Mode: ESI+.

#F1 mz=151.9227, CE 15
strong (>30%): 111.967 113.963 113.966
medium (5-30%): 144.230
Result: Reads as inorganic or metal-containing ion. A better scan would help confirm this. (p = 0.76). RT = 14.0 min

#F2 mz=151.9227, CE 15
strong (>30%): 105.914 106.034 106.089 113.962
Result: Reads as inorganic or metal-containing ion. A better scan would help confirm this. (p = 0.72). RT = 14.6 min

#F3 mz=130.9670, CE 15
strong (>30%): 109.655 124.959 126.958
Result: Reads as inorganic or metal-containing ion. A better scan would help confirm this. (p = 0.78). RT = 13.9 min

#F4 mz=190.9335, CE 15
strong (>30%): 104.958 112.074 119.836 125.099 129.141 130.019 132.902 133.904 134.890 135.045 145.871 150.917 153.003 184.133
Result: Reads as inorganic or metal-containing ion. A better scan would help confirm this. (p = 0.78). RT = 14.0 min

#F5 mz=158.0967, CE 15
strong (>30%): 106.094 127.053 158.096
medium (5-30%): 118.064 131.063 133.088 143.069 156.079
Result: Ion formula probably C11H12N+. RT = 13.0 min

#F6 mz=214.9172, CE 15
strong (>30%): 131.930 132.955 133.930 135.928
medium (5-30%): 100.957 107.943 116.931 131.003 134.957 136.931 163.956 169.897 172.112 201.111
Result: Reads as inorganic or metal-containing ion. A better scan would help confirm this. (p = 0.78). RT = 13.4 min

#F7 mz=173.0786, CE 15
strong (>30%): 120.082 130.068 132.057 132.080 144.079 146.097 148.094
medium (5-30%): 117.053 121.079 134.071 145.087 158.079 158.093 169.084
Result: Small ions: 117.053 C5H9O3+. RT = 12.5 min

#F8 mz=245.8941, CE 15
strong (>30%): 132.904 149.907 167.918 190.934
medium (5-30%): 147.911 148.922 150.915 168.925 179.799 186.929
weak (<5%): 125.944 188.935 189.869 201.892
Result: Reads as inorganic or metal-containing ion. (p = 0.80). RT = 13.9 min

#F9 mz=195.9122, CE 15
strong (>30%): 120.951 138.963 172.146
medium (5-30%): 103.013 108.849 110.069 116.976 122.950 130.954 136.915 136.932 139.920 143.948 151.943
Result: Reads as inorganic or metal-containing ion. A better scan would help confirm this. (p = 0.78). RT = 14.0 min

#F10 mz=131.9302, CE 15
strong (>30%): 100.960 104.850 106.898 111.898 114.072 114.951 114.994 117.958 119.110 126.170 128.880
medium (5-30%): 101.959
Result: Reads as inorganic or metal-containing ion. A better scan would help confirm this. (p = 0.76). RT = 13.5 min

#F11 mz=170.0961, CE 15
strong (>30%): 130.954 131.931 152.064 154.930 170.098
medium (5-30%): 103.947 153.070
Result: Ion formula C12H12N+; adduct and structure open. A better scan would help confirm this. Much of the strong signal is not assigned to this ion. The spectrum may be mixed. RT = 13.5 min

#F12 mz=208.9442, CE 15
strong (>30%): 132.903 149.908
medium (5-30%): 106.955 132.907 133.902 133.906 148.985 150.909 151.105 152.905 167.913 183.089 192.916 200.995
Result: Reads as inorganic or metal-containing ion. A better scan would help confirm this. (p = 0.78). RT = 14.1 min

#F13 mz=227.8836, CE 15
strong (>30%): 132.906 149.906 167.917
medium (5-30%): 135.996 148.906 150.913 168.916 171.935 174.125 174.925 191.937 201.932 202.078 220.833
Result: Reads as inorganic or metal-containing ion. A better scan would help confirm this. (p = 0.78) The spectrum may be mixed. RT = 14.6 min

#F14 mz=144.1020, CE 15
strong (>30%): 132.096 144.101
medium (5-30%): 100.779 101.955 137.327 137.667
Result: Ion formula probably C7H14NO2+. A better scan would help confirm this. RT = 15.0 min

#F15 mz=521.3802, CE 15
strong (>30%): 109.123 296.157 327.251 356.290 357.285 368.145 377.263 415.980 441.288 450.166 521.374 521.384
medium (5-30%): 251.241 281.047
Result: Ion formula probably C29H54NaO6+. A better scan would help confirm this. Much of the strong signal is not assigned to this ion. RT = 12.4 min

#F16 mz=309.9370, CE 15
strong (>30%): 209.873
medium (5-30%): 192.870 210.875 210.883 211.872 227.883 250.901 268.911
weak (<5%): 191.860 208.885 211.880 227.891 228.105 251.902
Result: Reads as inorganic or metal-containing ion. (p = 0.80) The spectrum may be mixed. RT = 14.1 min

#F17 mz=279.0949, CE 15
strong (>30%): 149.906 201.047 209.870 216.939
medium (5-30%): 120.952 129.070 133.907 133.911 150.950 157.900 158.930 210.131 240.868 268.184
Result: Ion formula probably C18H16OP+. A better scan would help confirm this. Much of the strong signal is not assigned to this ion. The spectrum may be mixed. RT = 14.2 min

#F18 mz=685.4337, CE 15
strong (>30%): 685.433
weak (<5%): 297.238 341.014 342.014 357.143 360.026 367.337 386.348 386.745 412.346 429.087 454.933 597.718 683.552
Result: Ion formula C42H63NaO4P+; adduct and structure open. This ion alone may not settle the call. RT = 12.4 min

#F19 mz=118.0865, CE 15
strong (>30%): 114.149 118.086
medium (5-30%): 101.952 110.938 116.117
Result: Ion formula probably C5H12NO2+. Much of the strong signal is not assigned to this ion. The spectrum may be mixed. RT = 14.9 min

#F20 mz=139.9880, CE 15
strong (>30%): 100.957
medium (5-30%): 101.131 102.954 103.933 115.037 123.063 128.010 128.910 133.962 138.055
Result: Reads as inorganic or metal-containing ion. A better scan would help confirm this. (p = 0.78). RT = 13.4 min

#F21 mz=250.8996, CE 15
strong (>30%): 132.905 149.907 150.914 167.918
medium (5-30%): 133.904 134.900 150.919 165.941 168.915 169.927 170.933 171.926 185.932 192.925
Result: Reads as inorganic or metal-containing ion. (p = 0.80). RT = 14.0 min

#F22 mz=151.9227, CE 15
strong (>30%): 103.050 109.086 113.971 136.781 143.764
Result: Reads as inorganic or metal-containing ion. A better scan would help confirm this. (p = 0.78). RT = 14.9 min

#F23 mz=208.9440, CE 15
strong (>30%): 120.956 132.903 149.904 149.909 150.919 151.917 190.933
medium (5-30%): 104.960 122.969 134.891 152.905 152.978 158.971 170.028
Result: Reads as inorganic or metal-containing ion. A better scan would help confirm this. (p = 0.78). RT = 15.0 min

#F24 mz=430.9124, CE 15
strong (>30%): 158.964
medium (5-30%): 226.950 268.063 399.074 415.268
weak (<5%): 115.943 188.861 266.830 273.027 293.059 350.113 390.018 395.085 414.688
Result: Likely salt cluster ion: C6O6F9Na4+. A better scan would help confirm this. (p = 0.89). RT = 13.3 min

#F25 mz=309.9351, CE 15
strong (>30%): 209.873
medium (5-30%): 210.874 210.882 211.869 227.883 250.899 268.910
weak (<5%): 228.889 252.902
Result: Reads as inorganic or metal-containing ion. (p = 0.80). RT = 14.6 min

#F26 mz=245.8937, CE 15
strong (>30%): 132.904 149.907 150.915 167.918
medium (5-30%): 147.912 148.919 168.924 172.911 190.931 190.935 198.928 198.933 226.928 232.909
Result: Reads as inorganic or metal-containing ion. (p = 0.80). RT = 14.5 min

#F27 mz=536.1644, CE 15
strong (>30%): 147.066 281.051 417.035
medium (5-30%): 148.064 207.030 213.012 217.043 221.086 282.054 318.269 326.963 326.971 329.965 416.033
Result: Reads as siloxane background ion. A better scan would help confirm this. (p = 0.93). RT = 13.3 min

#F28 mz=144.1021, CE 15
strong (>30%): 144.102 [C7H14NO2+ precursor]
medium (5-30%): 104.954 128.072 [C6H10NO2+ (CH4 lost)]
Result: Ion formula probably C7H14NO2+. A better scan would help confirm this. (p = 0.88). RT = 14.7 min

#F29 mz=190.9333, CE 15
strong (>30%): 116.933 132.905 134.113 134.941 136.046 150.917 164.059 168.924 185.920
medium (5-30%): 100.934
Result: Reads as inorganic or metal-containing ion. A better scan would help confirm this. (p = 0.78). RT = 14.4 min

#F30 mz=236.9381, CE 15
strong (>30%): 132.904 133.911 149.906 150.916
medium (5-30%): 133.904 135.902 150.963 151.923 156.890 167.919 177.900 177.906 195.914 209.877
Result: Reads as inorganic or metal-containing ion. (p = 0.80). RT = 13.9 min

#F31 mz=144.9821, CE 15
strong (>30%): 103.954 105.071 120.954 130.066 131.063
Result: Ion formula probably C5H2N2NaS+. A better scan would help confirm this. Much of the strong signal is not assigned to this ion. RT = 12.7 min

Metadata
MS platform: Waters SYNAPT G2-S
